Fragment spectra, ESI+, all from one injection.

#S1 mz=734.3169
- very strong [>70%]: 107.0496 [C7H7O+]
- strong [30-70%]: 105.0339 [C7H5O+] 149.0597 [C9H9O2+] 166.0863 [C9H12NO2+]
- medium [10-30%]: 131.0495 [C9H7O+] 509.2170 [C29H33O8+]
- weak [<10%]: 79.0549 [C6H7+] 93.0704 [C7H9+] 95.0497 [C6H7O+] 105.0705 [C8H9+] 121.0649 [C8H9O+] 123.0807 [C8H11O+] 133.0648 [C9H9O+] 149.0967 [C10H13O+] 193.1011 [C15H13+] 206.1095 207.1172 [C16H15+] 209.1331 [C16H17+] 211.1128 [C15H15O+] 220.1241 221.1321 [C17H17+] 223.1125 [C16H15O+] 235.1477 [C18H19+] 263.1432 [C19H19O+] 309.1481 [C20H21O3+] 327.1605
Tentatively 3'-N-debenzoyl-2'-deoxytaxol, CC(=O)OC1C(=O)C2(C)C(O)CC3OCC3(OC(C)=O)C2C(OC(=O)c2ccccc2)C2(O)CC(OC(=O)CC(N)c3ccccc3)C(C)=C1C2(C)C or a related isomer (C40H47NO12, [M+H]+). Likely class: Prenol lipids. Energy setting: 27.5.
Chance of each structure for C40H47NO12 [M+H]+: 3'-N-debenzoyl-2'-deoxytaxol, CC(=O)OC1C(=O)C2(C)C(O)CC3OCC3(OC(C)=O)C2C(OC(=O)c2ccccc2)C2(O)CC(OC(=O)CC(N)c3ccccc3)C(C)=C1C2(C)C (0.10) | other (0.90)

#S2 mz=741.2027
- very strong [>70%]: 127.0391 [C6H7O3+] 139.0389 [C7H7O3+]
- strong [30-70%]: 123.0442 [C7H7O2+] 135.0442 [C8H7O2+] 163.0390 [C9H7O3+] 247.0599 [C13H11O5+] 289.0707 [C15H13O6+] 427.1022 [C22H19O9+]
- medium [10-30%]: 151.0393 [C8H7O3+] 191.0344 [C10H7O4+] 233.0443 [C12H9O5+] 243.0658 [C14H11O4+] 257.0445 [C14H9O5+] 259.0616 271.0597 [C15H11O5+] 283.0596 [C16H11O5+] 287.0549 [C15H11O6+] 291.0861 [C15H15O6+] 301.0710 [C16H13O6+] 409.0905 453.1382 [C21H25O11+] 579.1472
- weak [<10%]: 69.0342 147.0440 [C9H7O2+] 149.0234 165.0549 [C9H9O3+] 177.0543 [C10H9O3+] 203.0336 [C11H7O4+] 205.0492 [C11H9O4+] 229.0500 [C13H9O4+] 245.0453 [C13H9O5+] 273.0742 275.0548 [C14H11O6+] 299.0551 313.0715 589.1534
C36H37O17+; most likely C36H36O17 as [M+H]+. No structure assigned. Likely class: Flavonoids. Energy setting: 27.5.
Chance of each structure for C36H36O17 [M+H]+: 7-O-Glucopyranosylcatechin-(4alpha->8)-catechin, OCC1OC(Oc2cc(O)c3c(c2)OC(c2ccc(O)c(O)c2)C(O)C3c2c(O)cc(O)c3c2OC(c2ccc(O)c(O)c2)C(O)C3)C(O)C(O)C1O (0.06) | OCC1OC(OC2C(c3ccc(O)c(O)c3)Oc3cc(O)cc(O)c3C2c2c(O)cc(O)c3c2OC(c2ccc(O)c(O)c2)C(O)C3)C(O)C(O)C1O (0.05) | other (0.89)

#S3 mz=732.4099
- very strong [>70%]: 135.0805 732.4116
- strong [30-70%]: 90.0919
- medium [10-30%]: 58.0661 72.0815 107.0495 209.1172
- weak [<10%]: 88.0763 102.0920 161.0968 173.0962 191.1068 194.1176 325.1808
Small ions: 135.0805 C9H11O+, 107.0495 C7H7O+, 90.0919 C4H12NO+. Candidate ion formulas, none certain: C43H58NO9+ (score 0.16, explains 76%). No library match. Energy setting: 27.5.

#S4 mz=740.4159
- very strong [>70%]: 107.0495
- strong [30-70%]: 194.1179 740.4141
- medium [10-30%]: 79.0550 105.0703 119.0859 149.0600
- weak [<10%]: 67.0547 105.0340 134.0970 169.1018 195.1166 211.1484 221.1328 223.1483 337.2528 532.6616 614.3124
Small ions: 169.1018 C13H13+, 119.0859 C9H11+, 107.0495 C7H7O+, 105.0703 C8H9+. Candidate ion formulas, none certain: C45H58NO8+ (score 0.48, explains 86%). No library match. Energy setting: 27.5.

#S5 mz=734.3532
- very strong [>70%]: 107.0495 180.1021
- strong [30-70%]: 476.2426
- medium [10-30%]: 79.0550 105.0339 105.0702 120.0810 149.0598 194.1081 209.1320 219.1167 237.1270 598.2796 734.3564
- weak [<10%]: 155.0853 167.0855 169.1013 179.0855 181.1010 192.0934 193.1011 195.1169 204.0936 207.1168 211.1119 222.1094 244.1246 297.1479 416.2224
Candidate ion formulas, none certain: C41H52NO11+ (score 0.58, explains 92%). The first would be C41H51NO11 as [M+H]+. Assuming C41H52NO11+: peaks explained: 598.2796 C36H40NO7+, 476.2426 C29H34NO5+, 416.2224 C27H30NO3+, 297.1479 C19H21O3+, 237.1270 C17H17O+, 219.1167 C17H15+, 211.1119 C15H15O+, 209.1320 C16H17+, 207.1168 C16H15+, 195.1169 C15H15+, 193.1011 C15H13+, 181.1010 C14H13+, 180.1021 C10H14NO2+, 179.0855 C14H11+, 169.1013 C13H13+, 167.0855 C13H11+, 155.0853 C12H11+, 149.0598 C9H9O2+, 120.0810 C8H10N+, 107.0495 C7H7O+, 105.0702 C8H9+, 105.0339 C7H5O+, 79.0550 C6H7+. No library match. Energy setting: 27.5.

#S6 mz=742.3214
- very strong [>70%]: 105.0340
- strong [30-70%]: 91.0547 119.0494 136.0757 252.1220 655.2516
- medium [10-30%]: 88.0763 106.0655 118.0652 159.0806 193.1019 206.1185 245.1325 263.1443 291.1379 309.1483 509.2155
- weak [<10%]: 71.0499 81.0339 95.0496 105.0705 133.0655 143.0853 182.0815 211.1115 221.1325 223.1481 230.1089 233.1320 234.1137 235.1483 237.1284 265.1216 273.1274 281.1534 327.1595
Small ions: 143.0853 C11H11+, 136.0757 C8H10NO+, 118.0652 C8H8N+, 106.0655 C7H8N+, 95.0496 C6H7O+, 91.0547 C7H7+, 81.0339 C5H5O+. Formula: undetermined. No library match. Energy setting: 27.5.

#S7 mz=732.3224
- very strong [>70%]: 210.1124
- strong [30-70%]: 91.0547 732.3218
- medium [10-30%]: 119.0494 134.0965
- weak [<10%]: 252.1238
Candidate ion formulas, none certain: C37H50NO14+ (score 0.57, explains 100%). Assuming C37H50NO14+: peaks explained: 210.1124 C11H16NO3+, 119.0494 C8H7O+, 91.0547 C7H7+. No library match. Energy setting: 27.5.

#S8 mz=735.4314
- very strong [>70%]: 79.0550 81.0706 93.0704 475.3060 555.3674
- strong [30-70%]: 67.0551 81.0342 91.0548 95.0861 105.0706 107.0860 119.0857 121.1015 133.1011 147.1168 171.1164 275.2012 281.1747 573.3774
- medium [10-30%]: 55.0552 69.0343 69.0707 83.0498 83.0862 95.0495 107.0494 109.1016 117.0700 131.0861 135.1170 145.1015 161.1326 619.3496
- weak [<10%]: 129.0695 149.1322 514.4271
Neutral losses: C6H10O5 to 573.3774, C6H12O6 to 555.3674. Small ions: 161.1326 C12H17+, 149.1322 C11H17+, 147.1168 C11H15+, 145.1015 C11H13+, 135.1170 C10H15+, 133.1011 C10H13+, 131.0861 C10H11+, 121.1015 C9H13+, 119.0857 C9H11+, 117.0700 C9H9+, 109.1016 C8H13+, 107.0860 C8H11+, 107.0494 C7H7O+, 95.0861 C7H11+, 95.0495 C6H7O+, 93.0704 C7H9+. Formula: undetermined. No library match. Energy setting: 27.5.

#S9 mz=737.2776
- very strong [>70%]: 737.2778 [C37H46NaO14+ precursor]
- strong [30-70%]: 105.0339 [C7H5O+] 677.2579 [C35H42NaO12+ loss of C2H4O2]
- weak [<10%]: 81.0708 91.0544 95.0497 [C6H7O+] 105.0704 [C8H9+] 107.0859 [C8H11+] 121.0648 [C8H9O+] 133.0648 [C9H9O+] 137.0957 145.0646 149.0606 157.1012 [C12H13+] 161.0959 [C11H13O+] 167.0855 169.1021 171.1156 179.0855 181.1005 [C14H13+] 183.1171 [C14H15+] 193.1012 195.0811 [C14H11O+] 195.1178 [C15H15+] 197.0953 199.1134 207.1174 [C16H15+] 211.1090 217.1027 223.1116 [C16H15O+] 250.1361 251.1447 265.1574 293.1542 [C20H21O2+] 363.8411 617.2332
Ion formula probably C37H46NaO14+. Energy setting: 27.5.

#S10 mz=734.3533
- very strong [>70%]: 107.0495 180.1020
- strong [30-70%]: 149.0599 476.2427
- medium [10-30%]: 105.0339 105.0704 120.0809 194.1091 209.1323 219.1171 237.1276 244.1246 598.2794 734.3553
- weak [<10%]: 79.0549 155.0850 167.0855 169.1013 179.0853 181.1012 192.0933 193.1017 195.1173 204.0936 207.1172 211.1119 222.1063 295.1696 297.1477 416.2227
Candidate ion formulas, none certain: C41H52NO11+ (score 0.56, explains 90%). The first would be C41H51NO11 as [M+H]+. Assuming C41H52NO11+: fragments: 598.2794 C36H40NO7+, 476.2427 C29H34NO5+, 416.2227 C27H30NO3+, 295.1696 C20H23O2+, 237.1276 C17H17O+, 219.1171 C17H15+, 211.1119 C15H15O+, 209.1323 C16H17+, 207.1172 C16H15+, 195.1173 C15H15+, 193.1017 C15H13+, 181.1012 C14H13+, 180.1020 C10H14NO2+, 179.0853 C14H11+, 169.1013 C13H13+, 167.0855 C13H11+, 155.0850 C12H11+, 149.0599 C9H9O2+, 120.0809 C8H10N+, 107.0495 C7H7O+, 105.0704 C8H9+, 105.0339 C7H5O+, 79.0549 C6H7+. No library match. Energy setting: 27.5.

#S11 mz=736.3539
- very strong [>70%]: 221.1322 [C17H17+] 239.1426 [C17H19O+] 317.1744 [C19H25O4+]
- strong [30-70%]: 119.0857 [C9H11+] 195.1168 [C15H15+] 206.1087 [C16H14+•] 211.1481 [C16H19+] 279.1742 [C20H23O+] 297.1844 [C20H25O2+] 299.1637 [C19H23O3+] 357.2061 [C22H29O4+] 359.1850 [C21H27O5+] 417.2267 [C24H33O6+]
- medium [10-30%]: 93.0703 [C7H9+] 105.0703 [C8H9+] 109.0650 [C7H9O+] 133.1012 [C10H13+] 143.0858 [C11H11+] 145.1013 [C11H13+] 157.1011 [C12H13+] 159.0809 [C11H11O+] 169.1013 [C13H13+] 171.1170 [C13H15+] 179.0850 [C14H11+] 181.1015 [C14H13+] 183.1170 [C14H15+] 185.1326 [C14H17+] 193.1015 [C15H13+] 209.1325 [C16H17+] 213.1272 [C15H17O+] 251.1792 [C19H23+] 255.1744 [C18H23O+] 257.1523 269.1902 [C19H25O+] 315.1957 [C20H27O3+] 339.1954 [C22H27O3+]
Ion formula probably C37H54NO14+. Energy setting: 27.5.

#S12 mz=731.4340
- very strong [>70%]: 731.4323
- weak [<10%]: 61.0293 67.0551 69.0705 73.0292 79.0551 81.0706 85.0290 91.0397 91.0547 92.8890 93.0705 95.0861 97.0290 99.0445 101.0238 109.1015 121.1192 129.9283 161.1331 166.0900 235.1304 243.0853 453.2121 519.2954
Small ions: 109.1015 C8H13+, 101.0238 C4H5O3+, 99.0445 C5H7O2+, 97.0290 C5H5O2+, 91.0547 C7H7+. Formula: undetermined. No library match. Energy setting: 27.5.

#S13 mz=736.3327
- very strong [>70%]: 210.1124 [C11H16NO3+]
- strong [30-70%]: 91.0547 [C7H7+]
- medium [10-30%]: 105.0339 [C7H5O+] 119.0493 [C8H7O+] 134.0964 [C9H12N+]
Ion formula probably C40H50NO12+. Energy setting: 27.5.

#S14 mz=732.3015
- very strong [>70%]: 105.0340 [C7H5O+]
- strong [30-70%]: 122.0603 [C7H8NO+]
- medium [10-30%]: 91.0549 [C7H7+] 133.0649 [C9H9O+] 133.1013 [C10H13+] 240.1012 [C15H14NO2+] 286.1072 [C16H16NO4+]
- weak [<10%]: 79.0549 [C6H7+] 95.0497 [C6H7O+] 105.0702 [C8H9+] 107.0860 118.0652 [C8H8N+] 119.0492 [C8H7O+] 121.0651 121.1013 149.0602 149.0963 151.1116 263.1441 268.0968 [C16H14NO3+] 281.1539 [C19H21O2+] 327.1595 [C20H23O4+] 341.1736 387.1808 [C22H27O6+]
Tentatively CC(=O)OC1C(=O)C2(C)C(O)CC3OCC3(OC(C)=O)C2C2CC3(C)C1=C(C)C(OC(=O)C(O)C(NC(=O)c1ccccc1)c1ccccc1)CC23O or a related isomer (C40H45NO12, [M+H]+). Likely class: Prenol lipids. Energy setting: 27.5.

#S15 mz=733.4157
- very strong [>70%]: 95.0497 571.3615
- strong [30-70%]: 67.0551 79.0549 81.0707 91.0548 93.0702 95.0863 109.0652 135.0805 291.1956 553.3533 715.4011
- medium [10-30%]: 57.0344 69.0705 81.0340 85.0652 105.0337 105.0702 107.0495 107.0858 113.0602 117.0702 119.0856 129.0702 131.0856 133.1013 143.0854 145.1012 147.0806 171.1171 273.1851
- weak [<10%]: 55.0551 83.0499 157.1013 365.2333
Neutral losses: C6H12O6 to 553.3533. Small ions: 171.1171 C13H15+, 157.1013 C12H13+, 145.1012 C11H13+, 143.0854 C11H11+, 135.0805 C9H11O+, 133.1013 C10H13+, 131.0856 C10H11+, 129.0702 C10H9+, 119.0856 C9H11+, 117.0702 C9H9+, 113.0602 C6H9O2+, 109.0652 C7H9O+, 107.0858 C8H11+, 107.0495 C7H7O+, 105.0702 C8H9+, 95.0497 C6H7O+, 93.0702 C7H9+, 85.0652 C5H9O+, 81.0340 C5H5O+. Formula: undetermined. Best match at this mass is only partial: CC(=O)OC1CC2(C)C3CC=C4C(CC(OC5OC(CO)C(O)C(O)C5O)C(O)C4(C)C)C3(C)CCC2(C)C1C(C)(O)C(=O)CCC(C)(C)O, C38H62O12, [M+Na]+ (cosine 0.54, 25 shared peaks). Energy setting: 27.5.

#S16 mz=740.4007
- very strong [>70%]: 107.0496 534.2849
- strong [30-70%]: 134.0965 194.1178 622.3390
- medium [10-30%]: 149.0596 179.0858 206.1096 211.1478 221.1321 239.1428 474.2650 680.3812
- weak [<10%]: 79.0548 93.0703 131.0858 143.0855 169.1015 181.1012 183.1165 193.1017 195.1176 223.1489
Neutral losses: C2H4O2 to 680.3812. Candidate ion formulas, none certain: C41H58NO11+ (score 0.57, explains 97%). The first would be C41H57NO11 as [M+H]+. Assuming C41H58NO11+: fragments: 680.3812 C39H54NO9+, 622.3390 C36H48NO8+, 534.2849 C32H40NO6+, 474.2650 C30H36NO4+, 239.1428 C17H19O+, 223.1489 C17H19+, 221.1321 C17H17+, 211.1478 C16H19+, 195.1176 C15H15+, 194.1178 C11H16NO2+, 193.1017 C15H13+, 183.1165 C14H15+, 181.1012 C14H13+, 179.0858 C14H11+, 169.1015 C13H13+, 149.0596 C9H9O2+, 143.0855 C11H11+, 134.0965 C9H12N+, 131.0858 C10H11+, 107.0496 C7H7O+, 93.0703 C7H9+, 79.0548 C6H7+. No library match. Energy setting: 27.5.

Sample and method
Study organism: Taxus wallichiana var. chinensis
Instrument: Q Exactive
Title: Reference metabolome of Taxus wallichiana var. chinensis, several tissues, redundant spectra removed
